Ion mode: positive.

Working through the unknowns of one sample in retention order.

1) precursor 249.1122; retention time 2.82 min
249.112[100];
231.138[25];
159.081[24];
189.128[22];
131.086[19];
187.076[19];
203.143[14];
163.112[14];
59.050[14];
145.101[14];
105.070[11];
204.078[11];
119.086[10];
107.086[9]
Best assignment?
Fragment formulas: 187.076 C12H11O2+, 163.112 C11H15O+, 159.081 C11H11O+, 145.101 C11H13+, 131.086 C10H11+, 59.050 C3H7O+. The ion is C14H17O4+.

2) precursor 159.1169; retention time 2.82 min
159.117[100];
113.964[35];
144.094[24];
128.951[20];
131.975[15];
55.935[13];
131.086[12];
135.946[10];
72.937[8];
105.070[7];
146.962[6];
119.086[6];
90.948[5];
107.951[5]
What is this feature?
The ion is C12H15+. May be an in-source fragment.

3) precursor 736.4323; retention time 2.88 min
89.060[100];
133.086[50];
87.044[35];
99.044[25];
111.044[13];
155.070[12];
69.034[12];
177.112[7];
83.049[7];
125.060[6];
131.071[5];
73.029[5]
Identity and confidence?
Fragments: 133.086 C6H13O3+, 89.060 C4H9O2+, 87.044 C4H7O2+. Likely formula C32H62O17 ([M+NH4]+, ion C32H66NO17+).
Ranked candidates for C32H62O17 [M+NH4]+: OCCOCCOCCOCCOCCOCCOCCOC1COC2C(OCCOCCOCCOCCOCCOCCO)COC12 (in silico) (12%); none of these (88%)

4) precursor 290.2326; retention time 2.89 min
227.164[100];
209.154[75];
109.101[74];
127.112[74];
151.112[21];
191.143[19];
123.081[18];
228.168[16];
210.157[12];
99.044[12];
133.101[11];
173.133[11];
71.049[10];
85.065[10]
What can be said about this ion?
Assigned ions: 227.164 C13H23O3+, 209.154 C13H21O2+. Likely formula C15H28O4 ([M+NH4]+, ion C15H32NO4+).

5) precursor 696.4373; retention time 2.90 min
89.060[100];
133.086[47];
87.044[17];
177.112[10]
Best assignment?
Likely HO-PEG15-OH, OCCOCCOCCOCCOCCOCCOCCOCCOCCOCCOCCOCCOCCOCCOCCO (C30H62O16, [M+NH4]+). Class: Organooxygen compounds.
Ranked candidates for C30H62O16 [M+NH4]+: HO-PEG15-OH, OCCOCCOCCOCCOCCOCCOCCOCCOCCOCCOCCOCCOCCOCCOCCO (89%); none of these (11%)

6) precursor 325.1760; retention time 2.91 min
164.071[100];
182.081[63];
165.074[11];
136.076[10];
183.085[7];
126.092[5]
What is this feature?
Ion formula probably C16H25N2O5+. Another ion of the same compound would help confirm this.

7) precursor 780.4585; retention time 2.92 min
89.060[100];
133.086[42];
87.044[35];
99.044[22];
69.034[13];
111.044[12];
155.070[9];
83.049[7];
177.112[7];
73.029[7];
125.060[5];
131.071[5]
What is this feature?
Low-mass fragments fit 133.086 C6H13O3+, 89.060 C4H9O2+, 87.044 C4H7O2+.

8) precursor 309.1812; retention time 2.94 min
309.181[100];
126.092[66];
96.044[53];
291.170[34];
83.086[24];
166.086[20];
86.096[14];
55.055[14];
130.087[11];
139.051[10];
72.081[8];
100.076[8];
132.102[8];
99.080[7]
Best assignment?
The ion is C16H25N2O4+. This scan alone may not settle the call.

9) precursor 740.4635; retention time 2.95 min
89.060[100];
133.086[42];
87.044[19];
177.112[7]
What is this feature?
Fragment formulas: 133.086 C6H13O3+, 89.060 C4H9O2+, 87.044 C4H7O2+. Likely HO-PEG16-OH, OCCOCCOCCOCCOCCOCCOCCOCCOCCOCCOCCOCCOCCOCCOCCOCCO (C32H66O17, [M+NH4]+). Class: Organooxygen compounds.
Ranked candidates for C32H66O17 [M+NH4]+: HO-PEG16-OH, OCCOCCOCCOCCOCCOCCOCCOCCOCCOCCOCCOCCOCCOCCOCCOCCO (84%); none of these (16%)

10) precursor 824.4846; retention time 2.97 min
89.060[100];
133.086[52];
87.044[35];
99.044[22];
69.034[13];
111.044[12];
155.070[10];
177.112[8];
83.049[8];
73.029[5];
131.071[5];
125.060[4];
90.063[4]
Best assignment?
Ion formula probably C36H74NO19+.
Ranked candidates for C36H70O19 [M+NH4]+: OCCOCCOCCOCCOCCOCCOCCOCCOC1COC2C(OCCOCCOCCOCCOCCOCCOCCO)COC12 (in silico) (9%); OCCOCCOCCOCCOCCOCCOCCOCCOCCOC1COC2C(OCCOCCOCCOCCOCCOCCO)COC12 (in silico) (3%); none of these (88%)

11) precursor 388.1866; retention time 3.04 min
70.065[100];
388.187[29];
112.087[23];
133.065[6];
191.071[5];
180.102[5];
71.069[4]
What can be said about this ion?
Tentative formulas, best first: C20H26N3O5+, score 0.88. If right, neutral C20H25N3O5, [M+H]+. Low-mass fragments fit 112.087 C5H10N3+, 70.065 C4H8N+.

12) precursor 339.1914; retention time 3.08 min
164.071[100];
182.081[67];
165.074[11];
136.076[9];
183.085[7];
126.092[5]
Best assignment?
Tentative formulas, best first: C17H27N2O5+, score 0.81. If right, neutral C17H26N2O5, [M+H]+. If C17H27N2O5+: assigned ions: 182.081 C9H12NO3+, 164.071 C9H10NO2+, 136.076 C8H10NO+, 126.092 C7H12NO+.

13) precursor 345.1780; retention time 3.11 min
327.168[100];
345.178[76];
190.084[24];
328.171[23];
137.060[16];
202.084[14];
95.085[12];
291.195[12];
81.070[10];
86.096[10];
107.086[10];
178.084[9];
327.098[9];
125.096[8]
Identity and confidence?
Tentative formulas, best first: C17H26N2NaO4+, score 0.13. Losses from the precursor: H2O to 327.168. Low-mass fragments fit 95.085 C7H11+, 86.096 C5H12N+, 81.070 C6H9+.

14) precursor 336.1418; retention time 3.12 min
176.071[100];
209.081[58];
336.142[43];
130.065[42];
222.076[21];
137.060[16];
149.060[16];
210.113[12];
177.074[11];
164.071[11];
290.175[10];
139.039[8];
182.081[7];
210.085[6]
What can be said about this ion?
Likely formula C15H23NO6 ([M+Na]+, ion C15H23NNaO6+). Another ion of the same compound would help confirm this.

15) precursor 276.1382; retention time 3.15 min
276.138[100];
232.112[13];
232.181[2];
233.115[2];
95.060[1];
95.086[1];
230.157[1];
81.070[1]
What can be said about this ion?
Ion formula probably C19H18NO+.
